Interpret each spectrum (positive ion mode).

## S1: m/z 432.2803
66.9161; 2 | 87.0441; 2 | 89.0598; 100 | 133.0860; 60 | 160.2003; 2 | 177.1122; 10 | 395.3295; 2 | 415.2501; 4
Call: [M+NH4]+ of C18H38O10, probably Nonaethylene glycol, OCCOCCOCCOCCOCCOCCOCCOCCOCCO. Likely class: Organooxygen compounds. Estimated probability 0.87. Observed at 2.6 min.
Peaks:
- 89.0598: C4H9O2+ (piece *CCOCCO)
- 133.0860: C6H13O3+ (piece *CCOCCOCCO)
- 177.1122: C8H17O4+ (piece *CCOCCOCCOCCO)
Structure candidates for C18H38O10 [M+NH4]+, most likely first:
- Nonaethylene glycol, OCCOCCOCCOCCOCCOCCOCCOCCOCCO 0.87
- other 0.13

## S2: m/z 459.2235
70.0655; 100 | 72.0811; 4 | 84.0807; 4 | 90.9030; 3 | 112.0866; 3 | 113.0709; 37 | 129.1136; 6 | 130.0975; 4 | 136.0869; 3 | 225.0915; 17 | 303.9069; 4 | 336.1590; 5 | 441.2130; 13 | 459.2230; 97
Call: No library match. Tentative formulas, best first: C23H31N4O6+ (score 0.85, explains 91%). If right, neutral C23H30N4O6, [M+H]+. Assuming C23H31N4O6+: fragment formulas: 441.2130 C23H29N4O5+, 336.1590 C21H22NO3+, 225.0915 C15H13O2+, 130.0975 C5H12N3O+, 129.1136 C5H13N4+, 113.0709 C5H9N2O+, 84.0807 C5H10N+, 72.0811 C4H10N+, 70.0655 C4H8N+. Mass differences fit H2O to 441.2130. Observed at 2.6 min.

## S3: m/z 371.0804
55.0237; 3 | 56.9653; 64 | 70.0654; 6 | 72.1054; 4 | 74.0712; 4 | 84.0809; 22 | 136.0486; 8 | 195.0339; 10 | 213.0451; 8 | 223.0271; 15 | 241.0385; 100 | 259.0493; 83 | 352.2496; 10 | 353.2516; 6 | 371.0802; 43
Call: Likely metal adduct ion. A better scan would help confirm this. Estimated probability 0.77. Observed at 2.6 min.

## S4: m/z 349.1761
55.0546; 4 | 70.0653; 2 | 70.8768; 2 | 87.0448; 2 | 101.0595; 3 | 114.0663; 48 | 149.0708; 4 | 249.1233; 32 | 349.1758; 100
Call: Ion formula probably C18H25N2O5+. A better scan would help confirm this. Observed at 2.7 min.

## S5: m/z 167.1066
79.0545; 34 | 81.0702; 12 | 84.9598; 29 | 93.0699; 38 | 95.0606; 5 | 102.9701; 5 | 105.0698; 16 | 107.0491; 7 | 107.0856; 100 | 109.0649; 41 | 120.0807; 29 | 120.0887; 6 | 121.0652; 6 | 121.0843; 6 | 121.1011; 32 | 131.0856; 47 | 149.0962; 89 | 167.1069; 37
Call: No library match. Tentative formulas, best first: C10H15O2+ (score 0.94, explains 75%). Assuming C10H15O2+: assigned ions: 149.0962 C10H13O+, 131.0856 C10H11+, 121.1011 C9H13+, 121.0652 C8H9O+, 109.0649 C7H9O+, 107.0856 C8H11+, 107.0491 C7H7O+, 105.0698 C8H9+, 93.0699 C7H9+, 81.0702 C6H9+, 79.0545 C6H7+. Mass differences fit H2O to 149.0962, 2 H2O to 131.0856, CH2O2 to 121.1011, C2H4O2 to 107.0856. Observed at 2.7 min.

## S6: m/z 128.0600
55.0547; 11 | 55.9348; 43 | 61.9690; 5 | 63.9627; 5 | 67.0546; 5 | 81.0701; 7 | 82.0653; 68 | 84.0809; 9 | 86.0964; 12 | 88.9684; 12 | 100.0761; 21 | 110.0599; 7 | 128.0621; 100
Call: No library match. No formula scored well. Fragments with one fitting formula: 82.0653 C5H8N+, 67.0546 C5H7+, 55.0547 C4H7+. Observed at 2.7 min.

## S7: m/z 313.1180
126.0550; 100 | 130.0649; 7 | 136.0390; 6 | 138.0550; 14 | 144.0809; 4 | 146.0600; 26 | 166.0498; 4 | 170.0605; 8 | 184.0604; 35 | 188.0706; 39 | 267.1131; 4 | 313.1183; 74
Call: [M+H]+ of C17H16N2O4; best candidate, uncertain: Calipyridone C, Cc1cc(O)cc(=O)n1C(Cc1c[nH]c2ccccc12)C(=O)O. Estimated probability 0.52. Observed at 2.7 min.
Peaks:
- 126.0550: C6H8NO2+
- 130.0649: C9H8N+
- 136.0390: C7H6NO2+
- 138.0550: C7H8NO2+
- 144.0809: C10H10N+
- 146.0600: C9H8NO+
- 166.0498: C8H8NO3+
- 170.0605: C11H8NO+
- 184.0604: C8H10NO4+
- 188.0706: C11H10NO2+
- 313.1183: precursor
Structure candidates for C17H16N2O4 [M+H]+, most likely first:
- Calipyridone C, Cc1cc(O)cc(=O)n1C(Cc1c[nH]c2ccccc12)C(=O)O 0.52
- other 0.48

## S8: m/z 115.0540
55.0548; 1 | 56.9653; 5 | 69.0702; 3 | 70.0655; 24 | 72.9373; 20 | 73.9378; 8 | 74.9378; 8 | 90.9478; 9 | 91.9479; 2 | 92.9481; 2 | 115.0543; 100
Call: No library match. No formula scored well. Observed at 2.7 min.

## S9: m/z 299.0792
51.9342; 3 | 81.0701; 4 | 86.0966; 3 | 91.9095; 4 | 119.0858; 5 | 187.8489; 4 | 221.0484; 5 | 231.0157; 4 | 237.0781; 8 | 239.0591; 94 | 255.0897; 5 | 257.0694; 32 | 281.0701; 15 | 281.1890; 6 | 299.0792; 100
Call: Likely metal adduct ion. Estimated probability 0.52. Observed at 2.7 min.

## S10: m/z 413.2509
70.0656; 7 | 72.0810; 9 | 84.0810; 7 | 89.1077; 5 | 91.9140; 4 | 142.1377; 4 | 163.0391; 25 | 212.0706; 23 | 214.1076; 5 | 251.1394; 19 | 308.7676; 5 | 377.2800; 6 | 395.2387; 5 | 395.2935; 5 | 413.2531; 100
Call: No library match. No formula scored well. Fragments with one fitting formula: 89.1077 C4H13N2+, 84.0810 C5H10N+, 72.0810 C4H10N+, 70.0656 C4H8N+. Observed at 2.8 min.

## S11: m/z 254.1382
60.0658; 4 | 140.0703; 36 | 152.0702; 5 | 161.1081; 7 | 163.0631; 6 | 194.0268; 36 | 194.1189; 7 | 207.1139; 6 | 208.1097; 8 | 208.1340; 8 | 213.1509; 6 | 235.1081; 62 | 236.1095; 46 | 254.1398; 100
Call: Ion formula probably C13H20NO4+. This ion alone may not settle the call. Observed at 2.8 min.

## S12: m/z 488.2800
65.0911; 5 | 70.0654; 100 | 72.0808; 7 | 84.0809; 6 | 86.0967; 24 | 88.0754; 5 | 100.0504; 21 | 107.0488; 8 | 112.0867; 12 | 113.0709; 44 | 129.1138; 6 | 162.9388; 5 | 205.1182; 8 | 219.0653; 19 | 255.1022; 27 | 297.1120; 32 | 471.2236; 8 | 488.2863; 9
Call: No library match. No formula scored well. Fragments with one fitting formula: 129.1138 C5H13N4+, 113.0709 C5H9N2O+, 112.0867 C5H10N3+, 100.0504 C3H6N3O+, 88.0754 C4H10NO+, 86.0967 C5H12N+, 84.0809 C5H10N+, 72.0808 C4H10N+, 70.0654 C4H8N+. Observed at 2.8 min.

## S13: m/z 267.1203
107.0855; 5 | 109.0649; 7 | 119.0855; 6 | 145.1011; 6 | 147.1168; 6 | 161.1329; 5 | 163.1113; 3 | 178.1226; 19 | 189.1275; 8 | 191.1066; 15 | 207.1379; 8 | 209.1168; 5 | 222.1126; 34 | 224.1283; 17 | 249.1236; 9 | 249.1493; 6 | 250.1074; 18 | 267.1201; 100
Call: Ion formula probably C12H20NaO5+. The call may need more than this one scan. Observed at 2.8 min.

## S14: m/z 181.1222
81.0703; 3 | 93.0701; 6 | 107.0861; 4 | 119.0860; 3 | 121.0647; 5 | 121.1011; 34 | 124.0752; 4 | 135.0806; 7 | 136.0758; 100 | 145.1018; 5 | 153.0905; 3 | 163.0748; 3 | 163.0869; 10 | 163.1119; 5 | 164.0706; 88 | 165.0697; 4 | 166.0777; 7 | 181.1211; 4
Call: The ion is C11H17O2+. A better scan would help confirm this. Some main peaks are unassigned, so the spectrum may be mixed. Observed at 2.8 min.

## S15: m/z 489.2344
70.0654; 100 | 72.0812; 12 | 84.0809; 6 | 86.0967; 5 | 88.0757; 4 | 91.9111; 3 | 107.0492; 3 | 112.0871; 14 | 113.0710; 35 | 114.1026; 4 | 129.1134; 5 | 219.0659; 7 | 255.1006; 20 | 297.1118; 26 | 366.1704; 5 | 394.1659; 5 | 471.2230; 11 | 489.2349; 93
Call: Ion formula probably C24H33N4O7+. A better scan would help confirm this. Estimated probability 0.53. Observed at 2.8 min.
Peaks:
- 70.0654: C4H8N+
- 72.0812: C4H10N+
- 84.0809: C5H10N+
- 86.0967: C5H12N+
- 112.0871: C5H10N3+
- 113.0710: C5H9N2O+
- 129.1134: C5H13N4+
- 297.1118: C18H17O4+
- 366.1704: C22H24NO4+
- 394.1659: C23H24NO5+ (loss of CH9N3O2)
- 471.2230: C24H31N4O6+ (loss of H2O)
- 489.2349: precursor

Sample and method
Species: Mus musculus
Instrument: Q Exactive
Preparation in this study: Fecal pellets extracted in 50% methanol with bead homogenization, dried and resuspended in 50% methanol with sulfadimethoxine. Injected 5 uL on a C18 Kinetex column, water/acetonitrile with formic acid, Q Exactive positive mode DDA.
Sample: time: day -1; treatment: vehicle (borate-buffered saline); social defeat: SD; strain: C57BL/6N; material: feces; method: C18 reverse phase, positive mode, Q Exactive; setting: normal light:dark cycle; latitude and longitude as deposited: 40.10 N, 107.25 W
Title: ONR Primary - Stool
